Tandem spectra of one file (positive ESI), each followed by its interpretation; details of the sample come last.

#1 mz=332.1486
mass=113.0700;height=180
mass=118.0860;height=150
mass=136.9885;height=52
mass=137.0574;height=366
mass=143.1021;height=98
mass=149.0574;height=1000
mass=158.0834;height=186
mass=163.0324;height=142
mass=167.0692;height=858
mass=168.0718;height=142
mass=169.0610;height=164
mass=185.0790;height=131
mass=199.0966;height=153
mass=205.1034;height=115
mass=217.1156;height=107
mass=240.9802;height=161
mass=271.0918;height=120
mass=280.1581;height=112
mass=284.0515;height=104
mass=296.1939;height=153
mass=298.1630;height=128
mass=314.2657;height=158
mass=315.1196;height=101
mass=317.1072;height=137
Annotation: Best ion formula, uncertain: C18H22NO5+. This scan alone may not settle the call. Some main peaks are unassigned, so the spectrum may be mixed. It comes off at 2.1 min.

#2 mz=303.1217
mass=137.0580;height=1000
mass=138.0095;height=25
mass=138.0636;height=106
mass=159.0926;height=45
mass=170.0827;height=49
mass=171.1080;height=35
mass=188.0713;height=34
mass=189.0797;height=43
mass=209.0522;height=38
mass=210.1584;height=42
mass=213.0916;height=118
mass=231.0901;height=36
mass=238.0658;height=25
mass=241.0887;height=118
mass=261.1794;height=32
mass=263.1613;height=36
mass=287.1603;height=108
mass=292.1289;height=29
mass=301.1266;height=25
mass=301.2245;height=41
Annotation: Best ion formula, uncertain: C17H19O5+. Some main peaks are unassigned, so the spectrum may be mixed. It comes off at 2.2 min.

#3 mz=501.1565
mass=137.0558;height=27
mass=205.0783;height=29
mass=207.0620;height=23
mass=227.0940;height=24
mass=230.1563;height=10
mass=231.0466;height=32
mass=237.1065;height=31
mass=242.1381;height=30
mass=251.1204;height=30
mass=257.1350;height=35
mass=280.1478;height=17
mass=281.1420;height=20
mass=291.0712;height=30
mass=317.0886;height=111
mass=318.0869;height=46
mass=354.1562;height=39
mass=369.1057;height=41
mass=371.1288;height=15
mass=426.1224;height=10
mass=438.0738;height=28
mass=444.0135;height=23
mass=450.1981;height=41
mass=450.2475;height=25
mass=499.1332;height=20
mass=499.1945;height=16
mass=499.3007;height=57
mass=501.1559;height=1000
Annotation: The ion is C20H30NaO13+. This ion alone may not settle the call. It comes off at 2.2 min.

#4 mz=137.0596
mass=91.0530;height=136 <C7H7+ (loss of CH2O2)>
mass=120.0451;height=128
mass=137.0597;height=1000 <C8H9O2+ (precursor)>
Annotation: Likely formula C8H8O2 ([M+H]+, ion C8H9O2+). This scan alone may not settle the call. It comes off at 2.2 min.
Chance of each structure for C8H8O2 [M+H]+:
  0.13 3-methoxy-6-methylidenecyclohexa-2,4-dien-1-one, C=C1C=CC(OC)=CC1=O
  0.07 4-methoxy-6-methylidenecyclohexa-2,4-dien-1-one, C=C1C=C(OC)C=CC1=O
  0.06 2-methoxy-4-methylidenecyclohexa-2,5-dien-1-one, C=C1C=CC(=O)C(OC)=C1
  0.05 Methyl benzoate, COC(=O)c1ccccc1
  0.03 3-methoxy-4-methylidenecyclohexa-2,5-dien-1-one, C=C1C=CC(=O)C=C1OC
  0.66 other

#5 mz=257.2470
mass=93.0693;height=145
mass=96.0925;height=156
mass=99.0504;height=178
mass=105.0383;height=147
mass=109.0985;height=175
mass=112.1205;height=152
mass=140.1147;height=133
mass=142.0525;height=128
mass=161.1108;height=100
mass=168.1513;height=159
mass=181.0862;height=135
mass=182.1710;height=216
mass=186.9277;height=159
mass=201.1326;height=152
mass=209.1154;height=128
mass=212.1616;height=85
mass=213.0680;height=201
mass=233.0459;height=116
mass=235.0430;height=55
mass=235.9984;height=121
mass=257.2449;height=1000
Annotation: Best ion formula, uncertain: C16H33O2+. This scan alone may not settle the call. It comes off at 2.2 min.

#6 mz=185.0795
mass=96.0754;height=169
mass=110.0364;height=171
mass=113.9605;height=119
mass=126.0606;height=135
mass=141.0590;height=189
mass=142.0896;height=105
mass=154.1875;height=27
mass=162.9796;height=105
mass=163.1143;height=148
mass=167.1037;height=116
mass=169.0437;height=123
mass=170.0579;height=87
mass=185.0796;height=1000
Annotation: Best ion formula, uncertain: C9H13O4+. This scan alone may not settle the call. Some main peaks are unassigned, so the spectrum may be mixed. It comes off at 2.2 min.

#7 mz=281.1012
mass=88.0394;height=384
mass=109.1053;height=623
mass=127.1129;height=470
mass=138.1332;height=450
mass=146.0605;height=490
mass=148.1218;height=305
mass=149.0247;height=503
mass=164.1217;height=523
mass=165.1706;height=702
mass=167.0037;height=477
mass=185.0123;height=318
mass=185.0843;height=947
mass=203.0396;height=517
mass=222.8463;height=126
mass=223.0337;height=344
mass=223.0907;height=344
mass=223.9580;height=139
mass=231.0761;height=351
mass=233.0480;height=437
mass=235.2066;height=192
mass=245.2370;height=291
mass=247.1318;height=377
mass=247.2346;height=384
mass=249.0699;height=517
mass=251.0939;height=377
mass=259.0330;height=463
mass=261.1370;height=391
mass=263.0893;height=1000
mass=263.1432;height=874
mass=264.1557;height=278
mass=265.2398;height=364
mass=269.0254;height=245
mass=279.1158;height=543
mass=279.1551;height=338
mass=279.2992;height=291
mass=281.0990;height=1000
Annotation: Best ion formula, uncertain: C14H17O6+. This scan alone may not settle the call. Some main peaks are unassigned, so the spectrum may be mixed. It comes off at 2.3 min.

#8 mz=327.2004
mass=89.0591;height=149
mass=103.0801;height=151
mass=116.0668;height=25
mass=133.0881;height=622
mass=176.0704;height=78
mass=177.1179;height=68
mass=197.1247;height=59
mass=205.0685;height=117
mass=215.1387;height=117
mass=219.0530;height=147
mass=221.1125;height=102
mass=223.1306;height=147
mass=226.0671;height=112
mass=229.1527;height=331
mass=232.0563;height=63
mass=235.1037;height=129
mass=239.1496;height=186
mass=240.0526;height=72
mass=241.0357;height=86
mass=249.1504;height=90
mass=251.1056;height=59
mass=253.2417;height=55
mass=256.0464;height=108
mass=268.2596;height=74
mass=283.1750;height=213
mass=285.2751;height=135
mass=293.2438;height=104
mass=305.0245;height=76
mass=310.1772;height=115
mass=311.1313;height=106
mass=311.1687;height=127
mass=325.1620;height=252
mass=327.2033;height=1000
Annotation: Best ion formula, uncertain: C14H31O8+. Some main peaks are unassigned, so the spectrum may be mixed. It comes off at 2.3 min.

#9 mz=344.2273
mass=89.0601;height=90 <C4H9O2+>
mass=105.0312;height=80
mass=109.0650;height=52 <C7H9O+>
mass=125.0953;height=56 <C8H13O+>
mass=151.1059;height=42
mass=163.0729;height=403
mass=166.1277;height=119
mass=169.0094;height=83
mass=177.1086;height=149
mass=181.0879;height=73
mass=181.1312;height=56
mass=183.1129;height=51
mass=187.1028;height=205
mass=199.0585;height=58
mass=211.0752;height=42
mass=214.1231;height=96
mass=215.0992;height=104
mass=221.1396;height=57
mass=239.0736;height=40
mass=246.1370;height=27
mass=247.1315;height=59
mass=251.1098;height=89
mass=269.8638;height=28
mass=301.8935;height=36
mass=307.1980;height=38
mass=311.1224;height=41
mass=315.0548;height=38
mass=326.1022;height=70
mass=326.1672;height=46
mass=326.2248;height=67
mass=327.2010;height=1000 <C14H31O8+ (loss of NH3)>
mass=328.1788;height=32
mass=328.2147;height=75
mass=342.1484;height=53
Annotation: Tentatively heptaethylene glycol, OCCOCCOCCOCCOCCOCCOCCO (C14H30O8, [M+NH4]+). This scan alone may not settle the call. It comes off at 2.3 min.
Chance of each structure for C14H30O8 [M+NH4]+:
  0.55 heptaethylene glycol, OCCOCCOCCOCCOCCOCCOCCO
  0.45 other

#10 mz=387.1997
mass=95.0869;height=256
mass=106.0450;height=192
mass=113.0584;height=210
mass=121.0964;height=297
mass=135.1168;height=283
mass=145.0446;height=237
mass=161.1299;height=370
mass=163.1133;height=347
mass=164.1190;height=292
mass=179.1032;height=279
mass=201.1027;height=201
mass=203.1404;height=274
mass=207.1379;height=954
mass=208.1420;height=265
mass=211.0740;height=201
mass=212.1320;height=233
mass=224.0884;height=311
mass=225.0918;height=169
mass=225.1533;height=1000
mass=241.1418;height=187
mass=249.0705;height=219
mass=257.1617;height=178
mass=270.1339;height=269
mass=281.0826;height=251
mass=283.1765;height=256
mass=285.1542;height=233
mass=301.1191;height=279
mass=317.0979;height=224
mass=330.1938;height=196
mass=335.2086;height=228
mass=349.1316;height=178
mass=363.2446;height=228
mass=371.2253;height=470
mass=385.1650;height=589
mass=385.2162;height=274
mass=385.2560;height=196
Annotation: The ion is C19H31O8+. This scan alone may not settle the call. Some main peaks are unassigned, so the spectrum may be mixed. It comes off at 2.3 min.

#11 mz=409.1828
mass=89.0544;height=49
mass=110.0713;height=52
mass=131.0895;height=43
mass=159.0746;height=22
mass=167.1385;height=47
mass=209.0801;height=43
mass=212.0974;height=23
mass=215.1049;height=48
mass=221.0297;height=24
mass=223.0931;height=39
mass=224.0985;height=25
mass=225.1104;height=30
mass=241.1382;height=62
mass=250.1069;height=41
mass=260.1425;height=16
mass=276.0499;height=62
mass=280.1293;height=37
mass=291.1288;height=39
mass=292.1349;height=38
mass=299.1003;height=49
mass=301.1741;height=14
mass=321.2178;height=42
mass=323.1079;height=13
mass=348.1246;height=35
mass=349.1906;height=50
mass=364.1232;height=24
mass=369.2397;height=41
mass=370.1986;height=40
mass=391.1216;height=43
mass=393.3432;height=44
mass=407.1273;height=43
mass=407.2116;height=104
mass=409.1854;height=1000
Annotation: Best ion formula, uncertain: C16H34KO9+. This ion alone may not settle the call. It comes off at 2.3 min.

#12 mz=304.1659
mass=107.0494;height=86 <C7H7O+>
mass=107.0690;height=135
mass=115.0787;height=102
mass=129.0995;height=105
mass=132.1008;height=167 <C6H14NO2+>
mass=143.1066;height=107 <C8H15O2+>
mass=155.0266;height=116
mass=159.0915;height=314 <C10H11N2+>
mass=161.0753;height=91
mass=188.0693;height=642 <C11H10NO2+>
mass=191.0156;height=114
mass=191.1035;height=163
mass=203.0738;height=77
mass=203.1380;height=95
mass=205.0977;height=514 <C11H13N2O2+ (loss of C5H9NO)>
mass=207.0554;height=53
mass=229.0799;height=209
mass=243.1278;height=102
mass=245.1041;height=179
mass=262.0764;height=28
mass=265.1703;height=119
mass=285.1187;height=142
mass=285.2140;height=112
mass=286.2812;height=146
mass=287.1299;height=249
mass=288.1457;height=123
mass=289.1106;height=114
mass=302.1100;height=79
mass=302.1487;height=88
mass=302.1737;height=114
mass=304.1631;height=1000 <C16H22N3O3+ (precursor)>
Annotation: [M+H]+ of C16H21N3O3; probably Val-trp, CC(C)C(N)C(=O)NC(Cc1c[nH]c2ccccc12)C(=O)O or a near isomer. Likely class: Carboxylic acids and derivatives. It comes off at 2.3 min.
Chance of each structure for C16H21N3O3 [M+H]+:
  0.43 Val-trp, CC(C)C(N)C(=O)NC(Cc1c[nH]c2ccccc12)C(=O)O
  0.05 2-(2-aminopentanoylamino)-3-(1H-indol-3-yl)propanoic acid, CCCC(N)C(=O)NC(Cc1c[nH]c2ccccc12)C(=O)O
  0.52 other

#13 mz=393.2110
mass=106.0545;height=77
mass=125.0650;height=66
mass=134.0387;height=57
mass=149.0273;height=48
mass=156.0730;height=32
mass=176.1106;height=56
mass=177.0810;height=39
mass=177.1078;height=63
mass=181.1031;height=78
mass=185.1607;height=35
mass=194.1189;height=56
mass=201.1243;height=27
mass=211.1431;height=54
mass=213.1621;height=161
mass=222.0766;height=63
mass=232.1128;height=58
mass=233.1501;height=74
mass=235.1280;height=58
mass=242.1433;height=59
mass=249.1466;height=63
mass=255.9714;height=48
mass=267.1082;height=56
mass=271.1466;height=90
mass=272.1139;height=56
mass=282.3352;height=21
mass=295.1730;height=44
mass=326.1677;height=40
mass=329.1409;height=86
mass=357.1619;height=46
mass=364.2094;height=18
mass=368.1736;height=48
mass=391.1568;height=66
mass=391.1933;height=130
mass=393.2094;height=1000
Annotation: Best ion formula, uncertain: C16H34NaO9+. This ion alone may not settle the call. It comes off at 2.3 min.

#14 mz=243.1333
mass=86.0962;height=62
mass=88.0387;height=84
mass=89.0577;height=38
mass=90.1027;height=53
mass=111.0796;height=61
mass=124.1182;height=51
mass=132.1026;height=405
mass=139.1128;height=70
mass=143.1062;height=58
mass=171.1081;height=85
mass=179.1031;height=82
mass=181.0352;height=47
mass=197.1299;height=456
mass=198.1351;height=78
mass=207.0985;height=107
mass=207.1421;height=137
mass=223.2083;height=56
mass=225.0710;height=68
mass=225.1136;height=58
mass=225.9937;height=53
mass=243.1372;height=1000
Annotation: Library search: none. No formula scored well. By mass alone: 139.1128 C9H15O+, 132.1026 C6H14NO2+, 90.1027 C3H12N3+, 88.0387 C3H6NO2+, 86.0962 C5H12N+. It comes off at 2.4 min.

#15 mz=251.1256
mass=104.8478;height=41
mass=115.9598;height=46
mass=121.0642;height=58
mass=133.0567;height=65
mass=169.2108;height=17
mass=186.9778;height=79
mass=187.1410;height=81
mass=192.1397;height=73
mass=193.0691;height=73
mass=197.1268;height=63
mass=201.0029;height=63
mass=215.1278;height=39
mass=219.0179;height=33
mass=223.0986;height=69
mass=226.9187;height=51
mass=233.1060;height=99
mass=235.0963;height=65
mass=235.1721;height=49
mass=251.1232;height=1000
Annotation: Best ion formula, uncertain: C12H20NaO4+. This scan alone may not settle the call. It comes off at 2.4 min.

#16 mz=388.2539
mass=86.0975;height=86
mass=89.0555;height=81
mass=116.0672;height=53
mass=133.0872;height=139
mass=134.0912;height=142
mass=161.1303;height=42
mass=163.0971;height=68 <C7H15O4+ (*COCCOCCOCCO)>
mass=164.9510;height=57
mass=177.1100;height=117
mass=180.9901;height=58
mass=191.0749;height=81
mass=191.1469;height=95
mass=205.1243;height=56
mass=207.1383;height=189 <C13H19O2+>
mass=209.1491;height=81
mass=215.0668;height=111
mass=221.1127;height=91
mass=227.1628;height=55 <C13H23O3+>
mass=228.1591;height=67
mass=243.1304;height=86
mass=283.1714;height=53
mass=296.1679;height=61
mass=300.1294;height=37
mass=303.1489;height=79
mass=308.1227;height=44
mass=370.1914;height=44
mass=371.1805;height=44
mass=371.2278;height=1000 <C16H35O9+ (loss of NH3)>
mass=372.2292;height=324
mass=373.2451;height=65
mass=386.2053;height=26
mass=386.2310;height=33
mass=388.2540;height=243 <C16H38NO9+ (precursor)>
Annotation: Likely Octaethylene glycol, OCCOCCOCCOCCOCCOCCOCCOCCO (C16H34O9, [M+NH4]+). Likely class: Organooxygen compounds. This scan alone may not settle the call. It comes off at 2.4 min.
Chance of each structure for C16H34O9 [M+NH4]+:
  0.85 Octaethylene glycol, OCCOCCOCCOCCOCCOCCOCCOCCO
  0.15 other

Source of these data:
Organism or sample type: Homo sapiens
Acquired on: maXis
Preparation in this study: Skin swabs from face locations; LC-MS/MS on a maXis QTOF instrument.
Sample: time: day 1, 8 hours after first use; treatment: Colgate facial cleanser; material: facial skin swab
Project: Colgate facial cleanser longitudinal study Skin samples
Tags: Facial cleanser, skin, temporal
